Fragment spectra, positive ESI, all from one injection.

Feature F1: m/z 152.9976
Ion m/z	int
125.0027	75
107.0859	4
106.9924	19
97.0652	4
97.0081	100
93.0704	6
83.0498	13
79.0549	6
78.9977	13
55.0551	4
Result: Reads as metal adduct ion. (p = 0.77). Retention time: 2.5 min.

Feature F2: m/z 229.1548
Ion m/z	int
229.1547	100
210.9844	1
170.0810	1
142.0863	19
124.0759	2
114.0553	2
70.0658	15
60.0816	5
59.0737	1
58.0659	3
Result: [M]+ of C11H21N2O3, probably Tmap, CC(C(=O)N1CCCC1C(=O)[O-])[N+](C)(C)C. Likely class: Carboxylic acids and derivatives. (p = 0.71). Retention time: 2.5 min.
Annotated peaks: 58.0659 C3H8N+ | 60.0816 C3H10N+ protonated trimethylamine | 70.0658 C4H8N+ pyrrolinium (proline/pyrrolidine immonium) | 114.0553 C5H8NO2+ | 124.0759 C7H10NO+ | 142.0863 C7H12NO2+ loss of C4H9NO | 170.0810 C8H12NO3+ loss of C3H9N | 229.1547 C11H21N2O3+ precursor
Candidates for C11H20N2O3 [M]+, with the chance of each: 0.71 Tmap, CC(C(=O)N1CCCC1C(=O)[O-])[N+](C)(C)C | 0.29 not listed

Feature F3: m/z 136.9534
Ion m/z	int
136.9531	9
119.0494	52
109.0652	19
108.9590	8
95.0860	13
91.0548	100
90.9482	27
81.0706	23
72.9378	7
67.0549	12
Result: Likely iron adduct ion: FeCH5O4+. This scan alone may not settle the call. (p = 0.95). Retention time: 2.5 min.

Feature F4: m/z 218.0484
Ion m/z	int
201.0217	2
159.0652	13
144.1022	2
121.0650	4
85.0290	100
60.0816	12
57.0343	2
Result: Ion formula probably C8H12NO4S+. This ion alone may not settle the call. (p = 0.70). Retention time: 2.5 min.
Annotated peaks: 85.0290 C4H5O2+ | 121.0650 C8H9O+ loss of H3NO3S | 159.0652 C7H11O4+ loss of CHNS

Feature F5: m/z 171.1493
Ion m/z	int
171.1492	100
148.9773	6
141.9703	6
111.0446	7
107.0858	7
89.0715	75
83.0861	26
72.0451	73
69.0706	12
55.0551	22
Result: C9H19N2O+; most likely C9H18N2O as [M+H]+. No structure assigned. (p = 0.87). Retention time: 2.5 min.
Annotated peaks: 55.0551 C4H7+ | 69.0706 C5H9+ | 72.0451 C3H6NO+ loss of C6H13N | 83.0861 C6H11+ loss of C3H8N2O | 89.0715 C3H9N2O+ loss of C6H10 | 107.0858 C8H11+ loss of CH8N2O | 171.1492 C9H19N2O+ precursor
Candidates for C9H18N2O [M+H]+, with the chance of each: 0.47 3-Cyclohexyl-1,1-dimethylurea, CN(C)C(=O)NC1CCCCC1 | 0.53 not listed

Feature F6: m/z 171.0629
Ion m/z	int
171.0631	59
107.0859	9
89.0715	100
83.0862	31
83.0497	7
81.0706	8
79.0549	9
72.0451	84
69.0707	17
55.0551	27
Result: C6H12NaO4+; most likely C6H12O4 as [M+Na]+. No structure assigned. Retention time: 2.5 min.

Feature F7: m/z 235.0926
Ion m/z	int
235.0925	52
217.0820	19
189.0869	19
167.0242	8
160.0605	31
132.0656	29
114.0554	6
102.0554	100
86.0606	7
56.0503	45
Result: [M+H]+ of C8H14N2O6, probably Ethylenediaminetriacetic acid, O=C(O)CNCCN(CC(=O)O)CC(=O)O. Likely class: Carboxylic acids and derivatives. (p = 0.70). Retention time: 2.5 min.
Annotated peaks: 56.0503 C3H6N+ | 86.0606 C4H8NO+ | 102.0554 C4H8NO2+ (piece *CCNCC(=O)O) | 114.0554 C5H8NO2+ | 132.0656 C5H10NO3+ | 160.0605 C6H10NO4+ (piece *CCN(CC(=O)O)CC(=O)O) | 189.0869 C7H13N2O4+ loss of CH2O2 | 217.0820 C8H13N2O5+ loss of H2O | 235.0925 C8H15N2O6+ precursor
Candidates for C8H14N2O6 [M+H]+, with the chance of each: 0.70 Ethylenediaminetriacetic acid, O=C(O)CNCCN(CC(=O)O)CC(=O)O | 0.30 not listed

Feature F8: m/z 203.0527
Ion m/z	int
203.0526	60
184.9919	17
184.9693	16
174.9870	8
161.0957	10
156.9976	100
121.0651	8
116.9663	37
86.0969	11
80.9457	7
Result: No confident match or formula. Retention time: 2.5 min.

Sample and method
Organism: Homo sapiens
Study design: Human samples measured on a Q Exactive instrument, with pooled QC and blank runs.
Run details: method: Q Exactive
Dataset: data grenoble-08-06-2020-blabla
Repository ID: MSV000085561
